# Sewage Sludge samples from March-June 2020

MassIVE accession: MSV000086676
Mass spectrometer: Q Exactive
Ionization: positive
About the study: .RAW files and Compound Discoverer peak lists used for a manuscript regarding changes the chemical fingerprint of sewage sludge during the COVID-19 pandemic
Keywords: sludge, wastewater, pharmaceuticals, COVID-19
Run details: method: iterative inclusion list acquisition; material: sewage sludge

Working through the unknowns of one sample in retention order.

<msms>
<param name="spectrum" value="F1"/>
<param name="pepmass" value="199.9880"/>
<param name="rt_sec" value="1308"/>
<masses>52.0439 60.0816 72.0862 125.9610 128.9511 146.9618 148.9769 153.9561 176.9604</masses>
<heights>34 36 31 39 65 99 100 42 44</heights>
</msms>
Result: Reads as inorganic or metal-containing ion.

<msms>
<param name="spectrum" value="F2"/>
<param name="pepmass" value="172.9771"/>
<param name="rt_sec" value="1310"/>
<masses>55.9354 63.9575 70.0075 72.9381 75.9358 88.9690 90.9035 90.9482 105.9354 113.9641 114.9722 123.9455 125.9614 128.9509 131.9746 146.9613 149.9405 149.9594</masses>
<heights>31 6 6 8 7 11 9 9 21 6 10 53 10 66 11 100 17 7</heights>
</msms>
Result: Reads as inorganic or metal-containing ion.

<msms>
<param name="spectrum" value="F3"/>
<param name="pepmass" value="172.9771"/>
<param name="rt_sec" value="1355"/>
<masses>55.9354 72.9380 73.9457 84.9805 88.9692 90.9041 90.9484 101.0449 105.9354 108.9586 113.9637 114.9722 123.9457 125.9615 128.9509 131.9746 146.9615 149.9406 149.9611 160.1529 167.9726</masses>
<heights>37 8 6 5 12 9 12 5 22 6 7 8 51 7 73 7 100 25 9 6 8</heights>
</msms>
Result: Reads as inorganic or metal-containing ion.

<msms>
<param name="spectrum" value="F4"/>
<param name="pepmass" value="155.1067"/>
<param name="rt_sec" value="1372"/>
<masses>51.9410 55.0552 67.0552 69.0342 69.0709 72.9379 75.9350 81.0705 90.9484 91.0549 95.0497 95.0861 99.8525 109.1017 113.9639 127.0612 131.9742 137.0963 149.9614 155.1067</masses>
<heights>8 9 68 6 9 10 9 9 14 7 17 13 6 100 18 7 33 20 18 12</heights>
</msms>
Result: C9H15O2+; most likely C9H14O2 as [M+H]+. No structure assigned.
Peak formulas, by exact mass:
- 55.0552 C4H7+
- 67.0552 C5H7+ loss of C4H8O2
- 69.0342 C4H5O+ loss of C5H10O
- 69.0709 C5H9+ loss of C4H6O2
- 81.0705 C6H9+ loss of C3H6O2
- 91.0549 C7H7+ loss of C2H8O2
- 95.0497 C6H7O+ loss of C3H8O
- 95.0861 C7H11+ loss of C2H4O2
- 109.1017 C8H13+ loss of CH2O2
- 137.0963 C9H13O+ loss of H2O
- 155.1067 precursor

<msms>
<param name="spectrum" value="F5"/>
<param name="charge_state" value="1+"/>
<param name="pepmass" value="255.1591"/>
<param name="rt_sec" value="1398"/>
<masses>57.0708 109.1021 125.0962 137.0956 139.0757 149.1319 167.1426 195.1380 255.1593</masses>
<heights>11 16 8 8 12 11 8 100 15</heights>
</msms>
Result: C14H23O4+; most likely C14H22O4 as [M+H]+. No structure assigned.
Peak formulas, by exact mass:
- 57.0708 C4H9+
- 109.1021 C8H13+
- 125.0962 C8H13O+
- 139.0757 C8H11O2+
- 195.1380 C12H19O2+ loss of C2H4O2
- 255.1593 precursor

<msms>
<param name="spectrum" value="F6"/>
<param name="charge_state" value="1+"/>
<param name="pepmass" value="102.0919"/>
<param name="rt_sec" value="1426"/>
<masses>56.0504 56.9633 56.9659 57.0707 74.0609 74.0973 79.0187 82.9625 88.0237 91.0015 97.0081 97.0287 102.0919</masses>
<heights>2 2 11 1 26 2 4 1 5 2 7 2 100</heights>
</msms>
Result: Composition C5H12NO+; not identified further.

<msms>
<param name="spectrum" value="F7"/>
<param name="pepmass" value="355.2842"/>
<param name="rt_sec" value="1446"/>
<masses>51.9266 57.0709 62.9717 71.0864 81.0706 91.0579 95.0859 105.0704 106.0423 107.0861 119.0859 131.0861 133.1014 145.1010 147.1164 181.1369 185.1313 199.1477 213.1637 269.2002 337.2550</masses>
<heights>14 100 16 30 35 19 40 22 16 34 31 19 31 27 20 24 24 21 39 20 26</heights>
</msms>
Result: Tentative composition C21H39O4+.
Peak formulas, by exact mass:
- 57.0709 C4H9+
- 71.0864 C5H11+
- 81.0706 C6H9+
- 95.0859 C7H11+
- 105.0704 C8H9+
- 106.0423 C7H6O+•
- 107.0861 C8H11+
- 119.0859 C9H11+
- 131.0861 C10H11+
- 133.1014 C10H13+
- 145.1010 C11H13+

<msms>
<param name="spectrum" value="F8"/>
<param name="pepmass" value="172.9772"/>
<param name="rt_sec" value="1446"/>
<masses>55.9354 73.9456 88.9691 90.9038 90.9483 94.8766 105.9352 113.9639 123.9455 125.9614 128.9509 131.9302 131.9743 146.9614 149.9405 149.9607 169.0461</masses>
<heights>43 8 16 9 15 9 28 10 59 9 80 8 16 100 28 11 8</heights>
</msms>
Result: Reads as inorganic or metal-containing ion.

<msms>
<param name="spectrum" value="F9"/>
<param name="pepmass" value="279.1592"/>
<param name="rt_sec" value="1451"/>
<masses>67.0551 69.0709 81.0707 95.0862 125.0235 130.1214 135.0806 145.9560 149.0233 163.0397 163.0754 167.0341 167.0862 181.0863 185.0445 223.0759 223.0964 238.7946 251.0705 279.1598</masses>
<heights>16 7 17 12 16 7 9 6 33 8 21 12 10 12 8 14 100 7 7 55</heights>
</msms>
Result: C16H23O4+; most likely C16H22O4 as [M+H]+. No structure assigned.
Peak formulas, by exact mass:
- 67.0551 C5H7+
- 69.0709 C5H9+
- 81.0707 C6H9+
- 95.0862 C7H11+
- 125.0235 C6H5O3+
- 135.0806 C9H11O+
- 149.0233 C8H5O3+
- 163.0397 C9H7O3+
- 163.0754 C10H11O2+
- 167.0341 C8H7O4+
- 167.0862 C13H11+
- 181.0863 C10H13O3+ loss of C6H10O
- 279.1598 precursor

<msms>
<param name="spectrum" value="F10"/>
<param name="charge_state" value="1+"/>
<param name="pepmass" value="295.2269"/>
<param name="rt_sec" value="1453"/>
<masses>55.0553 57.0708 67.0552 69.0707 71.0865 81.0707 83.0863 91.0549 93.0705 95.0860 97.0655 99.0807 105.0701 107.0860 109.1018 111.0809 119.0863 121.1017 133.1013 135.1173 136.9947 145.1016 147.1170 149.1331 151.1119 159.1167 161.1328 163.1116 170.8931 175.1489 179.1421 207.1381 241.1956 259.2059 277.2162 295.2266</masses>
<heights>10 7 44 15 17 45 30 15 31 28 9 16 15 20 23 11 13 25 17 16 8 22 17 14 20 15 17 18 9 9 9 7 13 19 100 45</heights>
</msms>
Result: Composition C18H31O3+; not identified further.
Peak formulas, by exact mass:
- 55.0553 C4H7+
- 57.0708 C4H9+
- 67.0552 C5H7+
- 69.0707 C5H9+
- 71.0865 C5H11+
- 81.0707 C6H9+
- 83.0863 C6H11+
- 91.0549 C7H7+
- 93.0705 C7H9+
- 95.0860 C7H11+
- 97.0655 C6H9O+
- 99.0807 C6H11O+
- 105.0701 C8H9+
- 107.0860 C8H11+
- 109.1018 C8H13+
- 111.0809 C7H11O+
- 119.0863 C9H11+
- 121.1017 C9H13+
- 133.1013 C10H13+
- 135.1173 C10H15+
- 145.1016 C11H13+
- 147.1170 C11H15+
- 149.1331 C11H17+
- 151.1119 C10H15O+
- 159.1167 C12H15+
- 161.1328 C12H17+
- 163.1116 C11H15O+
- 175.1489 C13H19+
- 207.1381 C13H19O2+ loss of C5H12O
- 241.1956 C18H25+ loss of 3 H2O
- 259.2059 C18H27O+ loss of 2 H2O
- 295.2266 precursor

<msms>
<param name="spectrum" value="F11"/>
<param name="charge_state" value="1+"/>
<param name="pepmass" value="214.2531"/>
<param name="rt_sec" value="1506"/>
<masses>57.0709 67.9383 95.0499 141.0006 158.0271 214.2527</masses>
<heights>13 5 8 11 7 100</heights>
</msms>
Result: Composition C14H32N+; not identified further.

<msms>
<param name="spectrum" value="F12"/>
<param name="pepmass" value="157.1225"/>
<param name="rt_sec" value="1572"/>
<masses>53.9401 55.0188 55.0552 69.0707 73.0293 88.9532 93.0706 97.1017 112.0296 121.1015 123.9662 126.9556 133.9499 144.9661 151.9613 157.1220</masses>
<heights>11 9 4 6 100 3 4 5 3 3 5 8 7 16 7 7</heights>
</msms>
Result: C9H17O2+; most likely C9H16O2 as [M+H]+. No structure assigned.
Peak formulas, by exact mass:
- 55.0188 C3H3O+
- 69.0707 C5H9+ loss of C4H8O2
- 73.0293 C3H5O2+ loss of C6H12
- 97.1017 C7H13+ loss of C2H4O2
- 157.1220 precursor

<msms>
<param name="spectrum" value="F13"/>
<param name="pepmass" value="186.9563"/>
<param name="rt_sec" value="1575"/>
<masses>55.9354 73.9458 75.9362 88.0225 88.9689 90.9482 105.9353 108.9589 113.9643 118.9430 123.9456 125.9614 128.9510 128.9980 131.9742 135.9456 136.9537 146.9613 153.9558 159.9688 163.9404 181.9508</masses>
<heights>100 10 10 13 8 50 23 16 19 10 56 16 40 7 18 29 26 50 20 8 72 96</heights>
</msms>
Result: Reads as inorganic or metal-containing ion.

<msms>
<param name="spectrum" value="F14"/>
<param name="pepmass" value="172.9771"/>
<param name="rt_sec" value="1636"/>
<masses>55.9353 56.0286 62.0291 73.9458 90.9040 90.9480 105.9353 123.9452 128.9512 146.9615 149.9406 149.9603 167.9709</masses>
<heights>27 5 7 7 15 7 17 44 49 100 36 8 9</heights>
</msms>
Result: Reads as inorganic or metal-containing ion.

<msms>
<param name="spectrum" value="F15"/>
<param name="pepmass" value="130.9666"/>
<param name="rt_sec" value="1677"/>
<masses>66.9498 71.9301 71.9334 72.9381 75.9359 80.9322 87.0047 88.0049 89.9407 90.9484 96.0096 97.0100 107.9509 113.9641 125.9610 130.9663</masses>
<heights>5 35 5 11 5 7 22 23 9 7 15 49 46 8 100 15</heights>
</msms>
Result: Reads as inorganic or metal-containing ion.

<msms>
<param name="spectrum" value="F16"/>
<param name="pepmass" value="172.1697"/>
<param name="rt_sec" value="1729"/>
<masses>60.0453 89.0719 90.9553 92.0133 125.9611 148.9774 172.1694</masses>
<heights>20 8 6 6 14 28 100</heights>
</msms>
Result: C10H22NO+; most likely C10H21NO as [M+H]+. No structure assigned.
